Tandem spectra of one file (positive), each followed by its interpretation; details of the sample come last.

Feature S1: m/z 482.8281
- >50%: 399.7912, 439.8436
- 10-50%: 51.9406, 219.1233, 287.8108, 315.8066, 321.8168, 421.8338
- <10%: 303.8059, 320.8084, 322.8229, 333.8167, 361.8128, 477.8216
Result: Reads as inorganic or metal-containing ion. Estimated probability 0.80. tR 2.9 min.

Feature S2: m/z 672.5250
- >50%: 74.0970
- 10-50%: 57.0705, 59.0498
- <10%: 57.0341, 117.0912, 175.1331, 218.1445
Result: Fragments with one fitting formula: 117.0912 C6H13O2+, 74.0970 C4H12N+, 59.0498 C3H7O+. Tentative formulas, best first: C38H74NO6S+ (81% of fragment height). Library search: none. tR 4.1 min.

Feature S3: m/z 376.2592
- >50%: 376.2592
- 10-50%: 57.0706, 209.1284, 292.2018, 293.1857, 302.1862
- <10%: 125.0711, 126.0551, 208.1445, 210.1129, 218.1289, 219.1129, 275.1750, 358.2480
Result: Likely CC(C)(C)C(=O)Nc1cc(NC(=O)C(C)(C)C)cc(NC(=O)C(C)(C)C)c1 (C21H33N3O3, [M+H]+). Likely class: Benzene and substituted derivatives. Estimated probability 0.75. tR 4.0 min.
Ranked candidates for C21H33N3O3 [M+H]+: CC(C)(C)C(=O)Nc1cc(NC(=O)C(C)(C)C)cc(NC(=O)C(C)(C)C)c1 75%; none of these 25%
Peak formulas, by exact mass: m/z 376.2592 C21H34N3O3+ precursor; m/z 302.1862 C17H24N3O2+ (loss of C4H10O); m/z 292.2018 C16H26N3O2+ (piece *Nc1cc(NC(=O)C(C)(C)C)cc(NC(=O)C(C)(C)C)c1); m/z 219.1129 C12H15N2O2+; m/z 218.1289 C12H16N3O+; m/z 210.1129 C11H16NO3+; m/z 209.1284 C11H17N2O2+; m/z 208.1445 C11H18N3O+; m/z 126.0551 C6H8NO2+; m/z 125.0711 C6H9N2O+; m/z 57.0706 C4H9+ (piece *C(C)(C)C)

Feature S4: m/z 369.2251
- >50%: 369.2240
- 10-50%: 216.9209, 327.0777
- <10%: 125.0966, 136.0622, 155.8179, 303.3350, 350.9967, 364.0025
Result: Fragments with one fitting formula: 136.0622 C5H6N5+, 125.0966 C8H13O+. Often a marker: 136.0622 (protonated adenine); isomers are possible. Formula: undetermined. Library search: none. tR 2.8 min.

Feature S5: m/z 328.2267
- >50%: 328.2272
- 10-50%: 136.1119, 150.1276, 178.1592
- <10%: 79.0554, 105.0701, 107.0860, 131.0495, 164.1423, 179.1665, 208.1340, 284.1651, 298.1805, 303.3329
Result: Ion C21H30NO2+, likely [M+H]+ of C21H29NO2; structure open. Estimated probability 0.89. tR 4.2 min.
Peak formulas, by exact mass: m/z 328.2272 C21H30NO2+ precursor; m/z 298.1805 C19H24NO2+ (loss of C2H6); m/z 284.1651 C18H22NO2+ (loss of C3H8); m/z 208.1340 C12H18NO2+; m/z 178.1592 C12H20N+; m/z 150.1276 C10H16N+; m/z 136.1119 C9H14N+; m/z 131.0495 C9H7O+; m/z 107.0860 C8H11+; m/z 105.0701 C8H9+; m/z 79.0554 C6H7+

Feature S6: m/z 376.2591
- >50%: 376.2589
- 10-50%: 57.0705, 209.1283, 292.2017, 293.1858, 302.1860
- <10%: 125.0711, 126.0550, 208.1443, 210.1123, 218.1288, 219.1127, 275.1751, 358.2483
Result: Likely CC(C)(C)C(=O)Nc1cc(NC(=O)C(C)(C)C)cc(NC(=O)C(C)(C)C)c1 (C21H33N3O3, [M+H]+). tR 4.2 min.

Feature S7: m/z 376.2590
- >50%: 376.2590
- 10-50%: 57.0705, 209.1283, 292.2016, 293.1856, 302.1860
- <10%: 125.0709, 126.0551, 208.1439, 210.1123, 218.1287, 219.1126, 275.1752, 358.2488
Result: Likely CC(C)(C)C(=O)Nc1cc(NC(=O)C(C)(C)C)cc(NC(=O)C(C)(C)C)c1 (C21H33N3O3, [M+H]+). Estimated probability 0.75. tR 4.1 min.
Ranked candidates for C21H33N3O3 [M+H]+: CC(C)(C)C(=O)Nc1cc(NC(=O)C(C)(C)C)cc(NC(=O)C(C)(C)C)c1 75%; none of these 25%
Peak formulas, by exact mass: m/z 376.2590 C21H34N3O3+ precursor; m/z 358.2488 C21H32N3O2+ (loss of H2O); m/z 275.1752 C16H23N2O2+ (piece *c1cc(NC(=O)C(C)(C)C)cc(NC(=O)C(C)(C)C)c1); m/z 219.1126 C12H15N2O2+; m/z 218.1287 C12H16N3O+; m/z 210.1123 C11H16NO3+; m/z 209.1283 C11H17N2O2+; m/z 126.0551 C6H8NO2+; m/z 125.0709 C6H9N2O+; m/z 57.0705 C4H9+ (piece *C(C)(C)C)

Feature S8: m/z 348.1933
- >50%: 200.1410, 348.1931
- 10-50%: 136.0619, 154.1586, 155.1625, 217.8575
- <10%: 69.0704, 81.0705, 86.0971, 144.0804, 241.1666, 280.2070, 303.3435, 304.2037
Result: Ion formula probably C21H27NNaO2+. Estimated probability 0.54. tR 3.3 min.
Ranked candidates for C21H27NO2 [M+Na]+: 2-[2-(4-tert-butylphenyl)ethylamino]-3-phenylpropanoic acid, CC(C)(C)c1ccc(CCNC(Cc2ccccc2)C(=O)O)cc1 15%; CC(C)c1ccc(CCCNC(Cc2ccccc2)C(=O)O)cc1 (in silico) 5%; none of these 80%
Peak formulas, by exact mass: m/z 348.1931 C21H27NNaO2+ precursor; m/z 304.2037 C20H27NNa+ (loss of CO2); m/z 280.2070 C20H26N+ (loss of CHNaO2); m/z 200.1410 C12H19NNa+; m/z 154.1586 C10H20N+; m/z 144.0804 C10H10N+; m/z 86.0971 C5H12N+; m/z 81.0705 C6H9+; m/z 69.0704 C5H9+

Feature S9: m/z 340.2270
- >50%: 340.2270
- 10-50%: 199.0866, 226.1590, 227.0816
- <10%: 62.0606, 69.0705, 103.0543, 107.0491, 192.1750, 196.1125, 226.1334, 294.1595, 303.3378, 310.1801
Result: Ion formula probably C22H30NO2+. tR 3.7 min.

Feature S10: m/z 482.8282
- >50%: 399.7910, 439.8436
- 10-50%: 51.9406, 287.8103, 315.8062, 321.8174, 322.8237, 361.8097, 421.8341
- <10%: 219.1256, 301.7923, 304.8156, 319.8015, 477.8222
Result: Reads as inorganic or metal-containing ion. Estimated probability 0.80. tR 2.8 min.

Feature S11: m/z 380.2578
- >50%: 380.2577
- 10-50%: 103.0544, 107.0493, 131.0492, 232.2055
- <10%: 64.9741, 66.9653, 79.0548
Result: Ion formula C25H34NO2+; adduct and structure open. Estimated probability 0.99. tR 4.2 min.
Peak formulas, by exact mass: m/z 380.2577 C25H34NO2+ precursor; m/z 131.0492 C9H7O+; m/z 107.0493 C7H7O+; m/z 103.0544 C8H7+; m/z 79.0548 C6H7+

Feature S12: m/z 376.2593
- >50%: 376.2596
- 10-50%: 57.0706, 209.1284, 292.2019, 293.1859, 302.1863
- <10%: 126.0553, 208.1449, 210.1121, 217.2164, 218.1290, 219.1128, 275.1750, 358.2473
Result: Likely CC(C)(C)C(=O)Nc1cc(NC(=O)C(C)(C)C)cc(NC(=O)C(C)(C)C)c1 (C21H33N3O3, [M+H]+). Estimated probability 0.74. tR 3.9 min.
Ranked candidates for C21H33N3O3 [M+H]+: CC(C)(C)C(=O)Nc1cc(NC(=O)C(C)(C)C)cc(NC(=O)C(C)(C)C)c1 74%; none of these 26%
Peak formulas, by exact mass: m/z 376.2596 C21H34N3O3+ precursor; m/z 302.1863 C17H24N3O2+ (loss of C4H10O); m/z 293.1859 C16H25N2O3+ (loss of C5H9N); m/z 292.2019 C16H26N3O2+ (piece *Nc1cc(NC(=O)C(C)(C)C)cc(NC(=O)C(C)(C)C)c1); m/z 219.1128 C12H15N2O2+; m/z 218.1290 C12H16N3O+; m/z 217.2164 C13H29O2+; m/z 210.1121 C11H16NO3+; m/z 209.1284 C11H17N2O2+; m/z 208.1449 C11H18N3O+; m/z 126.0553 C6H8NO2+; m/z 57.0706 C4H9+ (piece *C(C)(C)C)

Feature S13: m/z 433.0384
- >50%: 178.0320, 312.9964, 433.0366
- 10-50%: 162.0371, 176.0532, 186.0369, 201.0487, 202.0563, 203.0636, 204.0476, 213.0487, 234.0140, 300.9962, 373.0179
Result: Precursor loses C2H4O2 to 373.0179, C5H8O4 to 300.9962. Formula: undetermined. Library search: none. tR 3.4 min.

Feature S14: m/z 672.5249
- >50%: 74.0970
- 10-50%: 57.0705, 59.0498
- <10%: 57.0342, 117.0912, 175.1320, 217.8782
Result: Fragments with one fitting formula: 117.0912 C6H13O2+, 74.0970 C4H12N+, 59.0498 C3H7O+. Formula: undetermined. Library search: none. tR 4.0 min.

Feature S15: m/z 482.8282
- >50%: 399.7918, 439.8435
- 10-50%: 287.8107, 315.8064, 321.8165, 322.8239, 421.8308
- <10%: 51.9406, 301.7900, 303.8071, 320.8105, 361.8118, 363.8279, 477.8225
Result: Reads as inorganic or metal-containing ion. Estimated probability 0.80. tR 2.7 min.

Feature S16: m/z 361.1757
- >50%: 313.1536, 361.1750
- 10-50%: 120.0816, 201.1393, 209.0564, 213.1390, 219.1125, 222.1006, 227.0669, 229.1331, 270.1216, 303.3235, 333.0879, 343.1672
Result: Ion formula probably C19H25N2O5+. tR 2.7 min.

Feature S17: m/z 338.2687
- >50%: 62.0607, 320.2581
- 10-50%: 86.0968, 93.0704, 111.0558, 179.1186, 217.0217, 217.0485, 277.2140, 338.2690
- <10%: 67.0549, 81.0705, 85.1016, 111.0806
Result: Probably NAE 18:3;O, C20H35NO3, as [M+H]+. tR 3.0 min.

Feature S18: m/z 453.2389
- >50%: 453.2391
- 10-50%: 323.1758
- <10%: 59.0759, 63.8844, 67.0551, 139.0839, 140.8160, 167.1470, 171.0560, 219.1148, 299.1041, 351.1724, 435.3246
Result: Ion formula probably C21H38N2NaO5S+. A better scan would help confirm this. Estimated probability 0.75. tR 3.4 min.
Peak formulas, by exact mass: m/z 453.2391 C21H38N2NaO5S+ precursor; m/z 351.1724 C16H28N2NaO3S+; m/z 299.1041 C11H20N2NaO4S+; m/z 139.0839 C5H12N2NaO+; m/z 67.0551 C5H7+

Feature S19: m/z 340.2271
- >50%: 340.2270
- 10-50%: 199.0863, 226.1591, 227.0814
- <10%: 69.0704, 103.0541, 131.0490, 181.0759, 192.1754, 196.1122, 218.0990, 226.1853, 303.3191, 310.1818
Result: Ion formula probably C22H30NO2+. Estimated probability 0.62. tR 3.5 min.
Ranked candidates for C22H29NO2 [M+H]+: CC(C)(C)c1ccc(CCCNC(Cc2ccccc2)C(=O)O)cc1 18%; none of these 82%
Peak formulas, by exact mass: m/z 340.2270 C22H30NO2+ precursor; m/z 226.1591 C16H20N+; m/z 196.1122 C14H14N+; m/z 192.1754 C13H22N+; m/z 131.0490 C9H7O+; m/z 103.0541 C8H7+; m/z 69.0704 C5H9+

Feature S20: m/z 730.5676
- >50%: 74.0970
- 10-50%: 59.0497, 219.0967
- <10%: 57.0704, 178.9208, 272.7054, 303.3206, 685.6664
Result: Fragments with one fitting formula: 74.0970 C4H12N+, 59.0497 C3H7O+, 57.0704 C4H9+. Formula: undetermined. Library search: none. tR 4.3 min.

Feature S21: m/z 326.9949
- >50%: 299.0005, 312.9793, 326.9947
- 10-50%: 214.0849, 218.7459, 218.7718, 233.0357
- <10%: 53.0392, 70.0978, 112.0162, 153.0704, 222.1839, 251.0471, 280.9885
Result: Ion formula probably C15H10ClNaO3P+. A better scan would help confirm this. Estimated probability 0.79. tR 2.6 min.
Peak formulas, by exact mass: m/z 326.9947 C15H10ClNaO3P+ precursor; m/z 312.9793 C14H8ClNaO3P+ (loss of CH2); m/z 153.0704 C12H9+; m/z 53.0392 C4H5+

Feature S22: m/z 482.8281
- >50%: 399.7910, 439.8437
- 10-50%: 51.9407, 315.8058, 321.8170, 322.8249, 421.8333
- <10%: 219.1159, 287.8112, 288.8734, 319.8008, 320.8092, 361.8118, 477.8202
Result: Reads as inorganic or metal-containing ion. Estimated probability 0.80. tR 3.0 min.

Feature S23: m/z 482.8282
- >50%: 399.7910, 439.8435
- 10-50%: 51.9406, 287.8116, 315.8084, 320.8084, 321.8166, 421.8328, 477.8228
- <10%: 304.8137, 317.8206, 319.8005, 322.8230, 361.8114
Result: Reads as inorganic or metal-containing ion. Estimated probability 0.80. tR 2.9 min.

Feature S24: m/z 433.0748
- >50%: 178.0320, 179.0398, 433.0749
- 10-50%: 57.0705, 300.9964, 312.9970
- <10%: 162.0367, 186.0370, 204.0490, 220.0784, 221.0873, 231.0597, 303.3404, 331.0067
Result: Ion formula probably C18H23Cl2N2O4S+. Estimated probability 0.58. tR 3.9 min.
Peak formulas, by exact mass: m/z 433.0749 C18H23Cl2N2O4S+ precursor; m/z 312.9970 C13H11Cl2N2OS+; m/z 300.9964 C12H11Cl2N2OS+; m/z 231.0597 C12H11N2OS+; m/z 204.0490 C11H10NOS+; m/z 186.0370 C11H8NS+; m/z 179.0398 C8H13Cl2+; m/z 178.0320 C9H8NOS+; m/z 162.0367 C9H8NS+; m/z 57.0705 C4H9+

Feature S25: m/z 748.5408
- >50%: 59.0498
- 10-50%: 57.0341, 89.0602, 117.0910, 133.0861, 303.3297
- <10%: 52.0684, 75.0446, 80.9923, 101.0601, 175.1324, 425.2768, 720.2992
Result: Ion C36H78NO14+, likely [M+NH4]+ of C36H74O14; structure open. Estimated probability 0.78. tR 4.1 min.
Ranked candidates for C36H74O14 [M+NH4]+: CC(CO)OCC(C)OCC(C)OCC(C)OCC(C)OCC(C)OCC(C)OCC(C)OCC(C)OCC(C)OCCOCCOCCO (in silico) 14%; OCCCOCCCOCCCOCCCOCC(COCCCOCCCOCCCOCCCO)OCCCOCCCOCCCO 3%; none of these 83%
Peak formulas, by exact mass: m/z 175.1324 C9H19O3+; m/z 133.0861 C6H13O3+; m/z 117.0910 C6H13O2+; m/z 101.0601 C5H9O2+; m/z 89.0602 C4H9O2+; m/z 75.0446 C3H7O2+; m/z 59.0498 C3H7O+; m/z 57.0341 C3H5O+

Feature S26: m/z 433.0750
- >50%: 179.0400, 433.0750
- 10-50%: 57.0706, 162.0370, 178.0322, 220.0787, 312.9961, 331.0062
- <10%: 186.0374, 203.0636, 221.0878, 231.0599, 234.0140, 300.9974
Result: Ion formula probably C18H23Cl2N2O4S+. Estimated probability 0.58. tR 4.0 min.
Peak formulas, by exact mass: m/z 433.0750 C18H23Cl2N2O4S+ precursor; m/z 300.9974 C12H11Cl2N2OS+; m/z 234.0140 C12H9ClNS+; m/z 231.0599 C12H11N2OS+; m/z 221.0878 C9H18ClN2S+; m/z 186.0374 C11H8NS+; m/z 178.0322 C9H8NOS+; m/z 162.0370 C9H8NS+; m/z 57.0706 C4H9+

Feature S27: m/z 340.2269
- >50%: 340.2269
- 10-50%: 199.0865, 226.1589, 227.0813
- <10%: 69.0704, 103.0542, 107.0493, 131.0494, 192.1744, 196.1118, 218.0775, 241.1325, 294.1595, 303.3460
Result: Ion formula probably C22H30NO2+. tR 3.6 min.

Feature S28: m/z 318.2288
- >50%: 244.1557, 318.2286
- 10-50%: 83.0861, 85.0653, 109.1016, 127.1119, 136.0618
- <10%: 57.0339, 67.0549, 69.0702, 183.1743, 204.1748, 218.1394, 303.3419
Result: Fragments with one fitting formula: 136.0618 C5H6N5+, 127.1119 C8H15O+, 109.1016 C8H13+, 85.0653 C5H9O+, 83.0861 C6H11+. Often a marker: 136.0618 (protonated adenine); isomers are possible. Tentative formulas, best first: C17H28N5O+ (84% of fragment height). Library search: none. tR 3.5 min.

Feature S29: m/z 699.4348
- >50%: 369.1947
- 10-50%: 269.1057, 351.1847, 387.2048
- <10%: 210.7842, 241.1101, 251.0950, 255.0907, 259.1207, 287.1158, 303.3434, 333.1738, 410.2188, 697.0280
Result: Tentative formulas, best first: C36H64N2O9P+ (75% of fragment height). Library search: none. tR 3.7 min.

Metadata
Species: Staphylococcus
Mass spectrometer: Q Exactive HF
Preparation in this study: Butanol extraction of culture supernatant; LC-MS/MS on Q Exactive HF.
Study design: Butanol-extracted peptides from bacterial culture supernatants of Staphylococcus were analysed by non-targeted LC-MS/MS. The design includes heterologous expression of an antimicrobial peptide gene cluster and knockouts of individual cluster genes, plus cultures in different media.
Data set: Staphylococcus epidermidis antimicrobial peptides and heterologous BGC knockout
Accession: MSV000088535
